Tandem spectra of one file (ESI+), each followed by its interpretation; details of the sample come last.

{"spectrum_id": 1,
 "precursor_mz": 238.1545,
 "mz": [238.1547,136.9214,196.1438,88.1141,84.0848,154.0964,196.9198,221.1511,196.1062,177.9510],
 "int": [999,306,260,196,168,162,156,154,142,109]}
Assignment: Best ion formula, uncertain: C12H20N3O2+. Another ion of the same compound would help confirm this. Elutes at 18.0 min.

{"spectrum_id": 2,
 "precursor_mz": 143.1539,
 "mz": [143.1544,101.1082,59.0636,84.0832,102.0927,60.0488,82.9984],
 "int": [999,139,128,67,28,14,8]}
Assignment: C8H19N2+; most likely C8H18N2 as [M+H]+. No structure assigned. Elutes at 18.3 min.

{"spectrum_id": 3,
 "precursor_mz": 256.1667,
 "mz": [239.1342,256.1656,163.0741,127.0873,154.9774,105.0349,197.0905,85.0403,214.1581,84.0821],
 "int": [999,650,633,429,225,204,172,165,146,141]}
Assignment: Precursor loses C2H2O to 214.1581. By mass alone: 127.0873 C6H11N2O+, 85.0403 C3H5N2O+. Elutes at 18.2 min.

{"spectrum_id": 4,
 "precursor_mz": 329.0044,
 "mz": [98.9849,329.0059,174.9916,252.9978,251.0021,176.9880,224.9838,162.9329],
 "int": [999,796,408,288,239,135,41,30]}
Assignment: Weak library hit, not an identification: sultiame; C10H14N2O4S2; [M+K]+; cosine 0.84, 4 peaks. Elutes at 18.1 min.

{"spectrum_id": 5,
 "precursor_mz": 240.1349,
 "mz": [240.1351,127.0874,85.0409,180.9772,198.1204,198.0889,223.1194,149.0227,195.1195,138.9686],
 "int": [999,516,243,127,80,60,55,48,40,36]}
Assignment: Precursor loses C3H6 to 198.0889. By mass alone: 127.0874 C6H11N2O+. Elutes at 18.2 min.

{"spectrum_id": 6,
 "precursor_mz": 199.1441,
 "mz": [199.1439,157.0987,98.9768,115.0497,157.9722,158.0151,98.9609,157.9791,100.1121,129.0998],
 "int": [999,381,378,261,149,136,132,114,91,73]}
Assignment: Precursor loses C3H6 to 157.0987. By mass alone: 115.0497 C4H7N2O2+, 100.1121 C6H14N+. Elutes at 18.0 min.

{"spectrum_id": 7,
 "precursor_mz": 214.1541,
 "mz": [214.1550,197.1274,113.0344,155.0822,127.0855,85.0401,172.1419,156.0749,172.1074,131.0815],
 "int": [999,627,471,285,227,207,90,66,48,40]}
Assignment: Best ion formula, uncertain: C10H20N3O2+. Confidence 0.74. Elutes at 18.0 min.
Annotated peaks: m/z 85.0401 C3H5N2O+; m/z 113.0344 C4H5N2O2+; m/z 131.0815 C5H11N2O2+; m/z 155.0822 C7H11N2O2+; m/z 172.1074 C7H14N3O2+; m/z 197.1274 C10H17N2O2+; m/z 214.1550 precursor

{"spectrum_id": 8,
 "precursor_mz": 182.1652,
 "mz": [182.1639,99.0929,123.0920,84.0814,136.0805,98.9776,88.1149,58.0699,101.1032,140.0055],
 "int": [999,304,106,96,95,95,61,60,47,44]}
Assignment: C10H20N3+; most likely C10H19N3 as [M+H]+. No structure assigned. Elutes at 18.0 min.

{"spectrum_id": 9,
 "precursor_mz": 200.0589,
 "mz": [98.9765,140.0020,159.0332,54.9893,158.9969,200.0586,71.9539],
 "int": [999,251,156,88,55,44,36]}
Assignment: Reads as calcium adduct ion (CaC7H14NO3+). Confidence 0.58. Elutes at 18.1 min.

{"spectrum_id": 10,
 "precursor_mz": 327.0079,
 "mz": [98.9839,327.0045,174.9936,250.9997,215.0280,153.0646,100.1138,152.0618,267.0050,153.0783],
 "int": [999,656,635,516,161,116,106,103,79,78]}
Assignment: Best ion formula, uncertain: C9H19Cl3O4P+. This scan alone may not settle the call. Confidence 0.78. Elutes at 18.3 min.
Structure candidates for C9H18Cl3O4P [M+H]+, most likely first: Tris(2-chloropropyl) phosphate, CC(Cl)COP(=O)(OCC(C)Cl)OCC(C)Cl: 0.28; Tris(1-chloro-2-propyl)phosphate, CC(CCl)OP(=O)(OC(C)CCl)OC(C)CCl: 0.12; bis(1-chloropropan-2-yl) 2-chloropropyl phosphate, CC(Cl)COP(=O)(OC(C)CCl)OC(C)CCl: 0.04; 1-chloropropan-2-yl bis(2-chloropropyl) phosphate, CC(Cl)COP(=O)(OCC(C)Cl)OC(C)CCl: 0.03; Tris(3-chloropropyl) phosphate, O=P(OCCCCl)(OCCCCl)OCCCCl: 0.03; something else: 0.50

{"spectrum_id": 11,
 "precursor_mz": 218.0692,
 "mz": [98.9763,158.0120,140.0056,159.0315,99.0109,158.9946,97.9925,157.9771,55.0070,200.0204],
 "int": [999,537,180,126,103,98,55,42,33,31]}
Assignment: Reads as calcium adduct ion (CaC7H16NO4+). Confidence 0.62. Elutes at 18.1 min.

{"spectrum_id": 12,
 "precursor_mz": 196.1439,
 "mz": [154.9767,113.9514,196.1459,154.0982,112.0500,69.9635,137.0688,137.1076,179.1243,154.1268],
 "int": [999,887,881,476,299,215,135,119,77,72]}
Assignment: Best ion formula, uncertain: C10H18N3O+. Another ion of the same compound would help confirm this. Elutes at 18.2 min.

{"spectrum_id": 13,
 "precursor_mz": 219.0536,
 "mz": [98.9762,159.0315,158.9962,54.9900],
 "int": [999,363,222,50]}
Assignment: Reads as metal adduct ion. Confidence 0.60. Elutes at 18.1 min.

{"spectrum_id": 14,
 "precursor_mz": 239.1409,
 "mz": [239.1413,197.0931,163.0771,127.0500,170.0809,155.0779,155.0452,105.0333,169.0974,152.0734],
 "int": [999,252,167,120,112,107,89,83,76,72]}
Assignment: By mass alone: 155.0452 C6H7N2O3+. Elutes at 18.2 min.

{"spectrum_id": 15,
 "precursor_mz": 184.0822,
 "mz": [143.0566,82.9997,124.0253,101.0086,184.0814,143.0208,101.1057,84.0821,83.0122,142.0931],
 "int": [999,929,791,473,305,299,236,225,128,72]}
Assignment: No confident match or formula. Elutes at 18.2 min.

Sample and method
Run type: pooled QC
Method: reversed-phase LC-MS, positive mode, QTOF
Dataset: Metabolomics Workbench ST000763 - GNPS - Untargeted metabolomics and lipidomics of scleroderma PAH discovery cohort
